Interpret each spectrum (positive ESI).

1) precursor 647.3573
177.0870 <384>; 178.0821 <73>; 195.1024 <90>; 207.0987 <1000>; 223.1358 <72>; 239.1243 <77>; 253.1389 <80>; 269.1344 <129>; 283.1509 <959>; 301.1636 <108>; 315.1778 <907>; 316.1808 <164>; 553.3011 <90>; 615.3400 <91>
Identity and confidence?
Tentatively COCN(COC)c1nc(NCOCNc2nc(N(COC)COC)nc(N(COC)COC)n2)nc(N(COC)COC)n1 (C24H46N12O9, [M+H]+). RT = 4.5 min.
Chance of each structure for C24H46N12O9 [M+H]+: COCN(COC)c1nc(NCOCNc2nc(N(COC)COC)nc(N(COC)COC)n2)nc(N(COC)COC)n1: 54%; none of these: 46%
Peak assignments: 178.0821 C5H12N3O4+; 195.1024 C11H15O3+; 553.3011 C19H41N10O9+ (C5H6N2 lost)

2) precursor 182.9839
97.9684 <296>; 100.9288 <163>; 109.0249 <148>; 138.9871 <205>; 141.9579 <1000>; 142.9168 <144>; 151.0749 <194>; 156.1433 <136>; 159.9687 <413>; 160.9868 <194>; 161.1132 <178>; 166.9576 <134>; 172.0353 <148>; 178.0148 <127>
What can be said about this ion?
Reads as inorganic or metal-containing ion. A better scan would help confirm this. RT = 4.5 min

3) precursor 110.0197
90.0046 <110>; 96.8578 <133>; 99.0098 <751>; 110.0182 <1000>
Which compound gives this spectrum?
Reads as magnesium adduct ion (MgC2H7O2Na+). A better scan would help confirm this. RT = 5.0 min

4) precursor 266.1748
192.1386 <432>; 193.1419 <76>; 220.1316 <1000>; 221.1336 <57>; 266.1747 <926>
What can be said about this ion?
C15H24NO3+; most likely C15H23NO3 as [M+H]+. No structure assigned. RT = 4.6 min.
Peak assignments: 192.1386 C12H18NO+ (C3H6O2 lost); 220.1316 C13H18NO2+ (C2H6O lost); 266.1747 C15H24NO3+ (precursor)

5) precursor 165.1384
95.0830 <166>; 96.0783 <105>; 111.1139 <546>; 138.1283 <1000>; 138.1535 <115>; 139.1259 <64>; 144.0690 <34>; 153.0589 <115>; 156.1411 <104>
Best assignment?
Composition C10H17N2+; not identified further. A better scan would help confirm this. RT = 4.2 min

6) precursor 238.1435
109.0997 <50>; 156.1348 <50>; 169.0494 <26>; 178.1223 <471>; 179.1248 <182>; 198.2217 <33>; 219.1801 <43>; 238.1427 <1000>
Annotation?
C13H20NO3+; most likely C13H19NO3 as [M+H]+. No structure assigned. RT = 4.4 min.
Peak assignments: 178.1223 C11H16NO+ (C2H4O2 lost); 238.1427 C13H20NO3+ (precursor)

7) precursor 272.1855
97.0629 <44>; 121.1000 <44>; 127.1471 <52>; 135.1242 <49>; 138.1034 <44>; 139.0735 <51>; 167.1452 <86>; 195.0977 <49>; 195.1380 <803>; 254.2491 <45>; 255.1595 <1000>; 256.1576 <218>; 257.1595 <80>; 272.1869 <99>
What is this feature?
Best ion formula, uncertain: C14H26NO4+. A better scan would help confirm this. RT = 4.4 min.
Peak assignments: 121.1000 C9H13+; 127.1471 C9H19+; 195.1380 C12H19O2+ (C2H7NO2 lost); 255.1595 C14H23O4+ (NH3 lost); 272.1869 C14H26NO4+ (precursor)

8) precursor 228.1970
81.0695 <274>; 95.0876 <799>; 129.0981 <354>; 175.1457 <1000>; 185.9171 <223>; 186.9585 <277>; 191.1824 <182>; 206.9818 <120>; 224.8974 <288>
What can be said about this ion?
Best ion formula, uncertain: C13H26NO2+. Much of the strong signal is not assigned to this ion. RT = 4.5 min

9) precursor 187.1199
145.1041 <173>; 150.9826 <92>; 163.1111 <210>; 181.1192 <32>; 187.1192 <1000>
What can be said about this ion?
Best ion formula, uncertain: C10H16N2Na+. Another ion of the same compound would help confirm this. RT = 4.2 min

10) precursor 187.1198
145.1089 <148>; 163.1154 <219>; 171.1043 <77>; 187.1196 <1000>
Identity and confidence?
Best ion formula, uncertain: C10H16N2Na+. Another ion of the same compound would help confirm this. RT = 4.2 min

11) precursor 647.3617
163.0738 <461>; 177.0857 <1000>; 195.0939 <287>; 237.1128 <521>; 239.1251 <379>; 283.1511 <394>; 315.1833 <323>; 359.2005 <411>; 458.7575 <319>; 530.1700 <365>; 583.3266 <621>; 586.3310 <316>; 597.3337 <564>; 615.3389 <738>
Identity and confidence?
C24H47N12O9+; most likely C24H46N12O9 as [M+H]+. No structure assigned. A better scan would help confirm this. RT = 4.4 min.
Chance of each structure for C24H46N12O9 [M+H]+: COCN(COC)c1nc(NCOCNc2nc(N(COC)COC)nc(N(COC)COC)n2)nc(N(COC)COC)n1: 45%; none of these: 55%
Peak assignments: 163.0738 C8H9N3O+•

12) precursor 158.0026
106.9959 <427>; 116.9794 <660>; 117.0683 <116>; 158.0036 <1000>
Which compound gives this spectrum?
Reads as inorganic or metal-containing ion. A better scan would help confirm this. RT = 4.3 min

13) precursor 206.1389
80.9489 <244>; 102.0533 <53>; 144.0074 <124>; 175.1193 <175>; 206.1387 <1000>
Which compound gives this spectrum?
Best ion formula, uncertain: C9H20NO4+. RT = 4.4 min

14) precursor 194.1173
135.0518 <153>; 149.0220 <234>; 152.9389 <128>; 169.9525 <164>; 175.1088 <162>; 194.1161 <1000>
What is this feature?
Best ion formula, uncertain: C11H16NO2+. RT = 5.0 min

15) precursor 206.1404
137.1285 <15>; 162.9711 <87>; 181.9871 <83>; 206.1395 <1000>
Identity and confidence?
Best ion formula, uncertain: C9H20NO4+. A better scan would help confirm this. RT = 5.1 min

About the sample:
Organism: Homo sapiens
Acquired on: maXis
Run details: material: saliva; method: C18 reverse phase, ESI positive, maXis; dentition stage: Mixed; clinical group: healthy, caries free; extract: methanol-water (4:1)
Project: Children Saliva
